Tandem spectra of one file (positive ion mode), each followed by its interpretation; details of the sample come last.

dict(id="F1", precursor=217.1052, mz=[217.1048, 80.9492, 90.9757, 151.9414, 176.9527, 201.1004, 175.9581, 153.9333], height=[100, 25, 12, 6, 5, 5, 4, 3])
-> Reads as inorganic or metal-containing ion. Estimated probability 0.80. tR 720 s.

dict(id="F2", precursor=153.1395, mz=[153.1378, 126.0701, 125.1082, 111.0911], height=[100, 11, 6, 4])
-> Ion formula probably C9H17N2+. A better scan would help confirm this. tR 723 s.

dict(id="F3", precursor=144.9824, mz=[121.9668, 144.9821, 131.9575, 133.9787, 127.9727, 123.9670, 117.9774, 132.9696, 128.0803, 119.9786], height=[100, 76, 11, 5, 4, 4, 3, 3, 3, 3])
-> Reads as inorganic or metal-containing ion. Estimated probability 0.80. tR 735 s.

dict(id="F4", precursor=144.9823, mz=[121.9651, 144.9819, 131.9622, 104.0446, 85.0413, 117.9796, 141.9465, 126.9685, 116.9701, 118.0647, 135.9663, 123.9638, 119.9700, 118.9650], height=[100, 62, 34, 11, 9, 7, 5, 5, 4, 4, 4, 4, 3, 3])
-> Reads as inorganic or metal-containing ion. Estimated probability 0.80. tR 736 s.

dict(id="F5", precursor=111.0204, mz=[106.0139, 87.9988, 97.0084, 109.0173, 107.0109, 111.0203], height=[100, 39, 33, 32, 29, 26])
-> Ion formula probably C2H8O3P+. A better scan would help confirm this. tR 739 s.

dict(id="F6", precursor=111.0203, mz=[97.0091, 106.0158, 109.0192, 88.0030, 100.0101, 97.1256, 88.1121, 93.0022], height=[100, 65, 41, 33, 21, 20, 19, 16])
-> Ion formula probably C2H8O3P+. A better scan would help confirm this. Some main peaks are unassigned, so the spectrum may be mixed. tR 743 s.

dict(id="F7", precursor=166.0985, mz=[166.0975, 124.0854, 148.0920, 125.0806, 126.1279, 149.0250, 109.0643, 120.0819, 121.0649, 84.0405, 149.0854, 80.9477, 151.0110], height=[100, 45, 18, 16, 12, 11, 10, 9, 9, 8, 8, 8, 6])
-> Ion formula probably C8H12N3O+. A better scan would help confirm this. tR 746 s.

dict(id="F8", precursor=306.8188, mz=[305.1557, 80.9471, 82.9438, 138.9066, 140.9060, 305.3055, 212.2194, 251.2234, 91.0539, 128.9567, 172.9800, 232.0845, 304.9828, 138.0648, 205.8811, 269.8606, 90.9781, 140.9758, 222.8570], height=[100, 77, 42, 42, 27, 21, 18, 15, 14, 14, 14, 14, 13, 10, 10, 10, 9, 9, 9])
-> Reads as inorganic or metal-containing ion. A better scan would help confirm this. Estimated probability 0.77. tR 749 s.

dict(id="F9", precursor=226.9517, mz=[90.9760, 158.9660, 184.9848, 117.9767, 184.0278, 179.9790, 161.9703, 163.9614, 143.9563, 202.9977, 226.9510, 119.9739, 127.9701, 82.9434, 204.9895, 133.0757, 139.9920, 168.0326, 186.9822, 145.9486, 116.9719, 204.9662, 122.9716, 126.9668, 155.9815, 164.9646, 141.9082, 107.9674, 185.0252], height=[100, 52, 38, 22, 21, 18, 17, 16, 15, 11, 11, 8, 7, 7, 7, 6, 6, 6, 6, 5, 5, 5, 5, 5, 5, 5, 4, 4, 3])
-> Reads as inorganic or metal-containing ion. A better scan would help confirm this. Estimated probability 0.78. tR 750 s.

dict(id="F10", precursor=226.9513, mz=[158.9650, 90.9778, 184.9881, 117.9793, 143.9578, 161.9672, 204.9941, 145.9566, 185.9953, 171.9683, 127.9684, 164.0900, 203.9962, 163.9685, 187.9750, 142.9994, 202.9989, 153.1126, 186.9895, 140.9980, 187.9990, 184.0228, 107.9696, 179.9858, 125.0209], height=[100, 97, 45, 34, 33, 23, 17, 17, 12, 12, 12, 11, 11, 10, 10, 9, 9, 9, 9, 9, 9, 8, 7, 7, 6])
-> Reads as inorganic or metal-containing ion. A better scan would help confirm this. Estimated probability 0.78. tR 751 s.

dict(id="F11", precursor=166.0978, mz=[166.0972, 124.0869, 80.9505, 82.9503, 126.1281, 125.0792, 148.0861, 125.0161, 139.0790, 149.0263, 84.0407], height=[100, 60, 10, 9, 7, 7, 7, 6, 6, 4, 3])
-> Ion formula probably C8H12N3O+. A better scan would help confirm this. Estimated probability 0.54. tR 751 s.
Peaks:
- 166.0972 = C8H12N3O+ (precursor)
- 148.0861 = C8H10N3+ (loss of H2O)
- 124.0869 = C6H10N3+ (loss of C2H2O)

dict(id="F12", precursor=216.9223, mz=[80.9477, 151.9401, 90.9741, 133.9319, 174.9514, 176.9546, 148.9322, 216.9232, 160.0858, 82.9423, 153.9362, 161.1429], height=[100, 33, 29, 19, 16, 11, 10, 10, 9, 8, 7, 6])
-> Probably not a sample metabolite as such: salt cluster ion, C2H2O4ClNa4+. Estimated probability 0.97. tR 752 s.

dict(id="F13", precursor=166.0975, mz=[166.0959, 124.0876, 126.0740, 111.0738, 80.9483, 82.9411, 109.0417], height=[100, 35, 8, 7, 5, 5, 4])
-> C8H12N3O+; most likely C8H11N3O as [M+H]+. No structure assigned. A better scan would help confirm this. Estimated probability 0.71. tR 752 s.
Peaks:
- 166.0959 = C8H12N3O+ (precursor)
- 124.0876 = C6H10N3+ (loss of C2H2O)

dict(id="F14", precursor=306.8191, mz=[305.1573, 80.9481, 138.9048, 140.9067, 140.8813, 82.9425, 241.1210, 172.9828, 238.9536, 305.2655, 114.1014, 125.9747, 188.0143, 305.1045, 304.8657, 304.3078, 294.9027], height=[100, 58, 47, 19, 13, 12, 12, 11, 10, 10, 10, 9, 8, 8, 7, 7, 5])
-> Reads as inorganic or metal-containing ion. A better scan would help confirm this. Estimated probability 0.77. tR 753 s.

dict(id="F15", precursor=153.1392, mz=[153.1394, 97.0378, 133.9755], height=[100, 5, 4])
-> Ion formula probably C9H17N2+. A better scan would help confirm this. tR 755 s.

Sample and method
Organism or sample type: Mus musculus
Instrument: maXis
Preparation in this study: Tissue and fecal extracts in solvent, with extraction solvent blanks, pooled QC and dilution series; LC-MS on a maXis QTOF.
Data set: CalTech murine model autism study
Keywords: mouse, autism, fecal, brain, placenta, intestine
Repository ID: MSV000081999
